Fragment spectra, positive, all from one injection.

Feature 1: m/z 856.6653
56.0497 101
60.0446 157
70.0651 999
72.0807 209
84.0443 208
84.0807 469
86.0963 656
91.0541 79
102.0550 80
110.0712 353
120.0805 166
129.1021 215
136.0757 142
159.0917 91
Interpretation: Low-mass fragments fit 159.0917 C10H11N2+, 136.0757 C8H10NO+, 129.1021 C6H13N2O+, 120.0805 C8H10N+, 110.0712 C5H8N3+, 102.0550 C4H8NO2+, 91.0541 C7H7+, 86.0963 C5H12N+, 84.0807 C5H10N+, 84.0443 C4H6NO+, 72.0807 C4H10N+, 70.0651 C4H8N+, 60.0446 C2H6NO+, 56.0497 C3H6N+. Often a marker: 120.0805 (phenylalanine immonium), 110.0712 (histidine immonium), 86.0963 (leucine or isoleucine immonium); isomers are possible. RT 4.9 min.

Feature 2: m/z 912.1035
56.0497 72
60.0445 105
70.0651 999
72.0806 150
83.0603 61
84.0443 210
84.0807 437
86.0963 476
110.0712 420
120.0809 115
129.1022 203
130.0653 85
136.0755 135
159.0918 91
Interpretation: Low-mass fragments fit 159.0918 C10H11N2+, 136.0755 C8H10NO+, 130.0653 C9H8N+, 129.1022 C6H13N2O+, 120.0809 C8H10N+, 110.0712 C5H8N3+, 86.0963 C5H12N+, 84.0807 C5H10N+, 84.0443 C4H6NO+, 83.0603 C4H7N2+, 72.0806 C4H10N+, 70.0651 C4H8N+, 60.0445 C2H6NO+, 56.0497 C3H6N+. Often a marker: 110.0712 (histidine immonium), 86.0963 (leucine or isoleucine immonium), 84.0807 (lysine or pipecolate immonium); isomers are possible. RT 4.9 min.

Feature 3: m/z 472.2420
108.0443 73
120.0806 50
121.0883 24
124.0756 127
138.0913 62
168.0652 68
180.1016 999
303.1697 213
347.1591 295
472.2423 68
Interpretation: Formula candidates: C21H40NNaO7P+ (score 0.17, explains 97%). Low-mass fragments fit 168.0652 C8H10NO3+, 138.0913 C8H12NO+, 124.0756 C7H10NO+, 120.0806 C8H10N+, 108.0443 C6H6NO+. RT 4.9 min.

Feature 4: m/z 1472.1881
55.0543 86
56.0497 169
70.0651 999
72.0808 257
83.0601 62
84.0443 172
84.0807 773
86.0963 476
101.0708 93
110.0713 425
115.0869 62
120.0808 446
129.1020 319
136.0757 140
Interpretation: Low-mass fragments fit 136.0757 C8H10NO+, 129.1020 C6H13N2O+, 120.0808 C8H10N+, 115.0869 C5H11N2O+, 110.0713 C5H8N3+, 101.0708 C4H9N2O+, 86.0963 C5H12N+, 84.0807 C5H10N+, 84.0443 C4H6NO+, 83.0601 C4H7N2+, 72.0808 C4H10N+, 70.0651 C4H8N+, 56.0497 C3H6N+, 55.0543 C4H7+. Often a marker: 120.0808 (phenylalanine immonium), 110.0713 (histidine immonium), 86.0963 (leucine or isoleucine immonium); isomers are possible. RT 4.9 min.

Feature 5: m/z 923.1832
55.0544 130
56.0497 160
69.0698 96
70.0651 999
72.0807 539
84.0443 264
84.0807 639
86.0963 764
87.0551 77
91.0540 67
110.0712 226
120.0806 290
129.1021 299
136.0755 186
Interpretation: Low-mass fragments fit 136.0755 C8H10NO+, 129.1021 C6H13N2O+, 120.0806 C8H10N+, 110.0712 C5H8N3+, 91.0540 C7H7+, 87.0551 C3H7N2O+, 86.0963 C5H12N+, 84.0807 C5H10N+, 84.0443 C4H6NO+, 72.0807 C4H10N+, 70.0651 C4H8N+, 69.0698 C5H9+, 56.0497 C3H6N+, 55.0544 C4H7+. Often a marker: 136.0755 (tyrosine immonium), 120.0806 (phenylalanine immonium), 110.0712 (histidine immonium); isomers are possible. RT 4.9 min.

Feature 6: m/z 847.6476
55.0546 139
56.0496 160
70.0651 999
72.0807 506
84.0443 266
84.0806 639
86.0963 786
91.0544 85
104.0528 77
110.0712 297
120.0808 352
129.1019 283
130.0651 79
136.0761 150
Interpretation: Low-mass fragments fit 136.0761 C8H10NO+, 130.0651 C9H8N+, 129.1019 C6H13N2O+, 120.0808 C8H10N+, 110.0712 C5H8N3+, 91.0544 C7H7+, 86.0963 C5H12N+, 84.0806 C5H10N+, 84.0443 C4H6NO+, 72.0807 C4H10N+, 70.0651 C4H8N+, 56.0496 C3H6N+, 55.0546 C4H7+. Often a marker: 120.0808 (phenylalanine immonium), 110.0712 (histidine immonium), 86.0963 (leucine or isoleucine immonium); isomers are possible. RT 4.9 min.

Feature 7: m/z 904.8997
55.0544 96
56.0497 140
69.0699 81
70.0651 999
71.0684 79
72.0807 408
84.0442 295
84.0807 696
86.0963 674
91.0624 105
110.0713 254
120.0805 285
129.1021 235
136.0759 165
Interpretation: Low-mass fragments fit 136.0759 C8H10NO+, 129.1021 C6H13N2O+, 120.0805 C8H10N+, 110.0713 C5H8N3+, 86.0963 C5H12N+, 84.0807 C5H10N+, 84.0442 C4H6NO+, 72.0807 C4H10N+, 70.0651 C4H8N+, 69.0699 C5H9+, 56.0497 C3H6N+, 55.0544 C4H7+. Often a marker: 136.0759 (tyrosine immonium), 120.0805 (phenylalanine immonium), 110.0713 (histidine immonium); isomers are possible. RT 4.9 min.

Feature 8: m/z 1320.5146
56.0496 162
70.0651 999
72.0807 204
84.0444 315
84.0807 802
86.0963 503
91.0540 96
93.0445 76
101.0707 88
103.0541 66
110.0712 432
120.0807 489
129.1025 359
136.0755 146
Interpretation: Low-mass fragments fit 136.0755 C8H10NO+, 129.1025 C6H13N2O+, 120.0807 C8H10N+, 110.0712 C5H8N3+, 103.0541 C8H7+, 101.0707 C4H9N2O+, 93.0445 C5H5N2+, 91.0540 C7H7+, 86.0963 C5H12N+, 84.0807 C5H10N+, 84.0444 C4H6NO+, 72.0807 C4H10N+, 70.0651 C4H8N+, 56.0496 C3H6N+. Often a marker: 120.0807 (phenylalanine immonium), 110.0712 (histidine immonium), 86.0963 (leucine or isoleucine immonium); isomers are possible. RT 4.9 min.

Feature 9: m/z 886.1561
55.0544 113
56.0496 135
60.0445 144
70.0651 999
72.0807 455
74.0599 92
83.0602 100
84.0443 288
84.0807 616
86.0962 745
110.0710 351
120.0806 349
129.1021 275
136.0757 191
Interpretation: Low-mass fragments fit 136.0757 C8H10NO+, 129.1021 C6H13N2O+, 120.0806 C8H10N+, 110.0710 C5H8N3+, 86.0962 C5H12N+, 84.0807 C5H10N+, 84.0443 C4H6NO+, 83.0602 C4H7N2+, 74.0599 C3H8NO+, 72.0807 C4H10N+, 70.0651 C4H8N+, 60.0445 C2H6NO+, 56.0496 C3H6N+, 55.0544 C4H7+. Often a marker: 136.0757 (tyrosine immonium), 120.0806 (phenylalanine immonium), 110.0710 (histidine immonium); isomers are possible. RT 4.9 min.

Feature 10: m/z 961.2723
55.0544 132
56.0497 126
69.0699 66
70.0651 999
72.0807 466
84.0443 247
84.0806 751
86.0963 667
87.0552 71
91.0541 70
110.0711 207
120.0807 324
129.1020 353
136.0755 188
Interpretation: Low-mass fragments fit 136.0755 C8H10NO+, 129.1020 C6H13N2O+, 120.0807 C8H10N+, 110.0711 C5H8N3+, 91.0541 C7H7+, 87.0552 C3H7N2O+, 86.0963 C5H12N+, 84.0806 C5H10N+, 84.0443 C4H6NO+, 72.0807 C4H10N+, 70.0651 C4H8N+, 69.0699 C5H9+, 56.0497 C3H6N+, 55.0544 C4H7+. Often a marker: 136.0755 (tyrosine immonium), 120.0807 (phenylalanine immonium), 110.0711 (histidine immonium); isomers are possible. RT 4.9 min.

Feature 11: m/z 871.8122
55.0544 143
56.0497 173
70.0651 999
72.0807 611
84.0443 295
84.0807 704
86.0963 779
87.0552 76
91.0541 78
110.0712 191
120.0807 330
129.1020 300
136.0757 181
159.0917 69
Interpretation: Low-mass fragments fit 159.0917 C10H11N2+, 136.0757 C8H10NO+, 129.1020 C6H13N2O+, 120.0807 C8H10N+, 110.0712 C5H8N3+, 91.0541 C7H7+, 87.0552 C3H7N2O+, 86.0963 C5H12N+, 84.0807 C5H10N+, 84.0443 C4H6NO+, 72.0807 C4H10N+, 70.0651 C4H8N+, 56.0497 C3H6N+, 55.0544 C4H7+. Often a marker: 136.0757 (tyrosine immonium), 120.0807 (phenylalanine immonium), 110.0712 (histidine immonium); isomers are possible. RT 5.0 min.

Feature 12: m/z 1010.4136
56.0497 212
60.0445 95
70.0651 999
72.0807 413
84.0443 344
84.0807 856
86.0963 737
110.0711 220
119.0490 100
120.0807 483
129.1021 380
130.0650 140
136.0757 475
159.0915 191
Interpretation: Low-mass fragments fit 159.0915 C10H11N2+, 136.0757 C8H10NO+, 130.0650 C9H8N+, 129.1021 C6H13N2O+, 120.0807 C8H10N+, 110.0711 C5H8N3+, 86.0963 C5H12N+, 84.0807 C5H10N+, 84.0443 C4H6NO+, 72.0807 C4H10N+, 70.0651 C4H8N+, 60.0445 C2H6NO+, 56.0497 C3H6N+. Often a marker: 159.0915 (tryptophan immonium), 136.0757 (tyrosine immonium), 120.0807 (phenylalanine immonium); isomers are possible. RT 5.0 min.

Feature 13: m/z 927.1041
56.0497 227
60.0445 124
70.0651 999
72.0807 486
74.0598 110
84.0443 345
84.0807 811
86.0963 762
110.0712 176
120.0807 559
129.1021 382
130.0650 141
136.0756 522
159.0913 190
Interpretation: Low-mass fragments fit 159.0913 C10H11N2+, 136.0756 C8H10NO+, 130.0650 C9H8N+, 129.1021 C6H13N2O+, 120.0807 C8H10N+, 110.0712 C5H8N3+, 86.0963 C5H12N+, 84.0807 C5H10N+, 84.0443 C4H6NO+, 74.0598 C3H8NO+, 72.0807 C4H10N+, 70.0651 C4H8N+, 60.0445 C2H6NO+, 56.0497 C3H6N+. Often a marker: 159.0913 (tryptophan immonium), 136.0756 (tyrosine immonium), 120.0807 (phenylalanine immonium); isomers are possible. RT 5.0 min.

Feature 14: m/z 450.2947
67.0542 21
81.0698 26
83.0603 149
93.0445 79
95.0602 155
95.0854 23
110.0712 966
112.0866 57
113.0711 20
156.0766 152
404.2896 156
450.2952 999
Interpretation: Likely formula C24H39N3O5 ([M+H]+, ion C24H40N3O5+). RT 5.0 min.
Peak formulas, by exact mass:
83.0603: C4H7N2+
93.0445: C5H5N2+
95.0602: C5H7N2+
110.0712: C5H8N3+
112.0866: C5H10N3+
156.0766: C6H10N3O2+
404.2896: C23H38N3O3+ loss of CH2O2
450.2952: C24H40N3O5+ (precursor)

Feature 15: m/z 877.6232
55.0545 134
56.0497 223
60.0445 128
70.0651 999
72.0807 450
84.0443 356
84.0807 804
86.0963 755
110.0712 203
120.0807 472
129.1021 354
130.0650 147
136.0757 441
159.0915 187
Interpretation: Tentative composition C48H85N4O10+. This ion alone may not settle the call. RT 5.0 min.
Peak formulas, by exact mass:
55.0545: C4H7+
56.0497: C3H6N+
60.0445: C2H6NO+
70.0651: C4H8N+
72.0807: C4H10N+
84.0443: C4H6NO+
84.0807: C5H10N+
86.0963: C5H12N+
110.0712: C5H8N3+
120.0807: C8H10N+
129.1021: C6H13N2O+
130.0650: C9H8N+
136.0757: C8H10NO+
159.0915: C10H11N2+

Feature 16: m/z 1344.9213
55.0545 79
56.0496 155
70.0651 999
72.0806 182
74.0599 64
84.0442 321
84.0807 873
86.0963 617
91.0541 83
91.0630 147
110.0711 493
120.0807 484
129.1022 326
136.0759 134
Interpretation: Low-mass fragments fit 136.0759 C8H10NO+, 129.1022 C6H13N2O+, 120.0807 C8H10N+, 110.0711 C5H8N3+, 91.0541 C7H7+, 86.0963 C5H12N+, 84.0807 C5H10N+, 84.0442 C4H6NO+, 74.0599 C3H8NO+, 72.0806 C4H10N+, 70.0651 C4H8N+, 56.0496 C3H6N+, 55.0545 C4H7+. Often a marker: 120.0807 (phenylalanine immonium), 110.0711 (histidine immonium), 86.0963 (leucine or isoleucine immonium); isomers are possible. RT 5.0 min.

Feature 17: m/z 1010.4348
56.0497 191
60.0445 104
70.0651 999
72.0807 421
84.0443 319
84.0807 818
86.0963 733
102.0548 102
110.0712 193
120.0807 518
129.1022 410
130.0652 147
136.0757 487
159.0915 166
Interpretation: Low-mass fragments fit 159.0915 C10H11N2+, 136.0757 C8H10NO+, 130.0652 C9H8N+, 129.1022 C6H13N2O+, 120.0807 C8H10N+, 110.0712 C5H8N3+, 102.0548 C4H8NO2+, 86.0963 C5H12N+, 84.0807 C5H10N+, 84.0443 C4H6NO+, 72.0807 C4H10N+, 70.0651 C4H8N+, 60.0445 C2H6NO+, 56.0497 C3H6N+. Often a marker: 159.0915 (tryptophan immonium), 136.0757 (tyrosine immonium), 120.0807 (phenylalanine immonium); isomers are possible. RT 5.0 min.

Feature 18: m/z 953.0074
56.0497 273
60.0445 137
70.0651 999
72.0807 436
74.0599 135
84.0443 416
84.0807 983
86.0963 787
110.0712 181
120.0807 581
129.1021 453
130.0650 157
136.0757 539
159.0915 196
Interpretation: Low-mass fragments fit 159.0915 C10H11N2+, 136.0757 C8H10NO+, 130.0650 C9H8N+, 129.1021 C6H13N2O+, 120.0807 C8H10N+, 110.0712 C5H8N3+, 86.0963 C5H12N+, 84.0807 C5H10N+, 84.0443 C4H6NO+, 74.0599 C3H8NO+, 72.0807 C4H10N+, 70.0651 C4H8N+, 60.0445 C2H6NO+, 56.0497 C3H6N+. Often a marker: 159.0915 (tryptophan immonium), 136.0757 (tyrosine immonium), 130.0650 (indole methylene); isomers are possible. RT 5.0 min.

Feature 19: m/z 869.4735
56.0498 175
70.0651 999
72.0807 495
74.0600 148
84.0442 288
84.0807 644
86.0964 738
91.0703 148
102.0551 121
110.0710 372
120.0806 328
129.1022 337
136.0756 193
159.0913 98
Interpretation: Low-mass fragments fit 159.0913 C10H11N2+, 136.0756 C8H10NO+, 129.1022 C6H13N2O+, 120.0806 C8H10N+, 110.0710 C5H8N3+, 102.0551 C4H8NO2+, 86.0964 C5H12N+, 84.0807 C5H10N+, 84.0442 C4H6NO+, 74.0600 C3H8NO+, 72.0807 C4H10N+, 70.0651 C4H8N+, 56.0498 C3H6N+. Often a marker: 136.0756 (tyrosine immonium), 120.0806 (phenylalanine immonium), 110.0710 (histidine immonium); isomers are possible. RT 5.0 min.

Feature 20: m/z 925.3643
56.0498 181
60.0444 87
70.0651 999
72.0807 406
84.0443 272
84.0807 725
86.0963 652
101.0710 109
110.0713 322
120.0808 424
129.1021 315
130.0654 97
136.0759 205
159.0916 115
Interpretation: Low-mass fragments fit 159.0916 C10H11N2+, 136.0759 C8H10NO+, 130.0654 C9H8N+, 129.1021 C6H13N2O+, 120.0808 C8H10N+, 110.0713 C5H8N3+, 101.0710 C4H9N2O+, 86.0963 C5H12N+, 84.0807 C5H10N+, 84.0443 C4H6NO+, 72.0807 C4H10N+, 70.0651 C4H8N+, 60.0444 C2H6NO+, 56.0498 C3H6N+. Often a marker: 136.0759 (tyrosine immonium), 120.0808 (phenylalanine immonium), 110.0713 (histidine immonium); isomers are possible. RT 5.0 min.

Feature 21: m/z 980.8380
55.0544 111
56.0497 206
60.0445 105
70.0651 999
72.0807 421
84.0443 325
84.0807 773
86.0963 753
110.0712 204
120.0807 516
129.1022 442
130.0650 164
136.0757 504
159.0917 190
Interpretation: Low-mass fragments fit 159.0917 C10H11N2+, 136.0757 C8H10NO+, 130.0650 C9H8N+, 129.1022 C6H13N2O+, 120.0807 C8H10N+, 110.0712 C5H8N3+, 86.0963 C5H12N+, 84.0807 C5H10N+, 84.0443 C4H6NO+, 72.0807 C4H10N+, 70.0651 C4H8N+, 60.0445 C2H6NO+, 56.0497 C3H6N+, 55.0544 C4H7+. Often a marker: 159.0917 (tryptophan immonium), 136.0757 (tyrosine immonium), 130.0650 (indole methylene); isomers are possible. RT 5.0 min.

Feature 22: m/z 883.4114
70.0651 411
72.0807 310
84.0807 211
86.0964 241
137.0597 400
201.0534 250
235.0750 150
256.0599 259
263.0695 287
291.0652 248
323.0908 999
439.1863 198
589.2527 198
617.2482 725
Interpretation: Low-mass fragments fit 86.0964 C5H12N+, 84.0807 C5H10N+, 72.0807 C4H10N+, 70.0651 C4H8N+. Often a marker: 86.0964 (leucine or isoleucine immonium), 84.0807 (lysine or pipecolate immonium), 70.0651 (proline immonium); isomers are possible. RT 5.0 min.

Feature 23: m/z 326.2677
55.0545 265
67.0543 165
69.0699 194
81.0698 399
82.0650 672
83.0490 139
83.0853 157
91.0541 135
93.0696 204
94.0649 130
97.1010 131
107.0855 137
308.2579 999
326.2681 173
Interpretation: Tentatively the lipid SPB 19:3;O3 (C19H35NO3, [M+H]+). RT 5.0 min.
Peak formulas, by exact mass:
55.0545: C4H7+
67.0543: C5H7+
69.0699: C5H9+
81.0698: C6H9+
82.0650: C5H8N+
83.0490: C5H7O+
83.0853: C6H11+
91.0541: C7H7+
93.0696: C7H9+
94.0649: C6H8N+
97.1010: C7H13+
107.0855: C8H11+
308.2579: C19H34NO2+ loss of H2O
326.2681: C19H36NO3+ (precursor)

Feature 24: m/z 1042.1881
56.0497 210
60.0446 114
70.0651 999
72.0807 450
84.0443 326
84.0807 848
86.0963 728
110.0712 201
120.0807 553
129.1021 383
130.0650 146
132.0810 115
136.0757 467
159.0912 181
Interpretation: Low-mass fragments fit 159.0912 C10H11N2+, 136.0757 C8H10NO+, 132.0810 C9H10N+, 130.0650 C9H8N+, 129.1021 C6H13N2O+, 120.0807 C8H10N+, 110.0712 C5H8N3+, 86.0963 C5H12N+, 84.0807 C5H10N+, 84.0443 C4H6NO+, 72.0807 C4H10N+, 70.0651 C4H8N+, 60.0446 C2H6NO+, 56.0497 C3H6N+. Often a marker: 159.0912 (tryptophan immonium), 136.0757 (tyrosine immonium), 120.0807 (phenylalanine immonium); isomers are possible. RT 5.0 min.

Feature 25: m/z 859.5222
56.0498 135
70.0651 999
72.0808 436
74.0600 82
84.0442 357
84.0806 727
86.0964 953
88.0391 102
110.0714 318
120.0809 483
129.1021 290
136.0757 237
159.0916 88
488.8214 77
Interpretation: Tentative composition C41H72N8NaO10+. This ion alone may not settle the call. RT 5.0 min.
Peak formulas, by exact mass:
56.0498: C3H6N+
70.0651: C4H8N+
72.0808: C4H10N+
74.0600: C3H8NO+
84.0442: C4H6NO+
84.0806: C5H10N+
86.0964: C5H12N+
88.0391: C3H6NO2+
110.0714: C5H8N3+
120.0809: C8H10N+
129.1021: C6H13N2O+
136.0757: C8H10NO+
159.0916: C10H11N2+

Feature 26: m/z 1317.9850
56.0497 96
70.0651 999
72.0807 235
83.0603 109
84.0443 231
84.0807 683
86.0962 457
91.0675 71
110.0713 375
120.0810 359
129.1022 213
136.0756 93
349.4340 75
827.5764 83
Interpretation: Low-mass fragments fit 136.0756 C8H10NO+, 129.1022 C6H13N2O+, 120.0810 C8H10N+, 110.0713 C5H8N3+, 86.0962 C5H12N+, 84.0807 C5H10N+, 84.0443 C4H6NO+, 83.0603 C4H7N2+, 72.0807 C4H10N+, 70.0651 C4H8N+, 56.0497 C3H6N+. Often a marker: 120.0810 (phenylalanine immonium), 110.0713 (histidine immonium), 86.0962 (leucine or isoleucine immonium); isomers are possible. RT 5.0 min.

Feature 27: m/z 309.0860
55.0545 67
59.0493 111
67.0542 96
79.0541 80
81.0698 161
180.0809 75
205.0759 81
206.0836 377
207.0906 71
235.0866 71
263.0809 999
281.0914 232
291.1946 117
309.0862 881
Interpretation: [M+H]+ of C17H12N2O4, probably Flazin, O=C(O)c1cc2c([nH]c3ccccc32)c(-c2ccc(CO)o2)n1. RT 5.0 min.
Peak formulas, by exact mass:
67.0542: C5H7+
79.0541: C6H7+
180.0809: C13H10N+ loss of C4H3NO4
205.0759: C14H9N2+ loss of C3H4O4
206.0836: C14H10N2+•
207.0906: C14H11N2+ loss of C3H2O4
235.0866: C15H11N2O+ loss of C2H2O3
263.0809: C16H11N2O2+ loss of CH2O2
281.0914: C16H13N2O3+ loss of CO
309.0862: C17H13N2O4+ (precursor)
Chance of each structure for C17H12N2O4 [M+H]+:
Flazin, O=C(O)c1cc2c([nH]c3ccccc32)c(-c2ccc(CO)o2)n1 (72%)
other (28%)

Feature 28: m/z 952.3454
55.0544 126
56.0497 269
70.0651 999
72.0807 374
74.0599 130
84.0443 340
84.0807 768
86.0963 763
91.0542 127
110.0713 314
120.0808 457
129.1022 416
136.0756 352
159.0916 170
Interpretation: Low-mass fragments fit 159.0916 C10H11N2+, 136.0756 C8H10NO+, 129.1022 C6H13N2O+, 120.0808 C8H10N+, 110.0713 C5H8N3+, 91.0542 C7H7+, 86.0963 C5H12N+, 84.0807 C5H10N+, 84.0443 C4H6NO+, 74.0599 C3H8NO+, 72.0807 C4H10N+, 70.0651 C4H8N+, 56.0497 C3H6N+, 55.0544 C4H7+. Often a marker: 159.0916 (tryptophan immonium), 136.0756 (tyrosine immonium), 120.0808 (phenylalanine immonium); isomers are possible. RT 5.1 min.

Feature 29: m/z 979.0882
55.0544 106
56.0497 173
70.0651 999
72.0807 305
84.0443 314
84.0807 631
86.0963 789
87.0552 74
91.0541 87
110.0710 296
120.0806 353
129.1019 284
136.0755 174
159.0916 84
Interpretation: Low-mass fragments fit 159.0916 C10H11N2+, 136.0755 C8H10NO+, 129.1019 C6H13N2O+, 120.0806 C8H10N+, 110.0710 C5H8N3+, 91.0541 C7H7+, 87.0552 C3H7N2O+, 86.0963 C5H12N+, 84.0807 C5H10N+, 84.0443 C4H6NO+, 72.0807 C4H10N+, 70.0651 C4H8N+, 56.0497 C3H6N+, 55.0544 C4H7+. Often a marker: 136.0755 (tyrosine immonium), 120.0806 (phenylalanine immonium), 110.0710 (histidine immonium); isomers are possible. RT 5.1 min.

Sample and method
Species: Mus musculus
Mass spectrometer: Q Exactive
Material: cecum
Extract: 70% methanol
Data set: BAAT knockout mouse metabolome
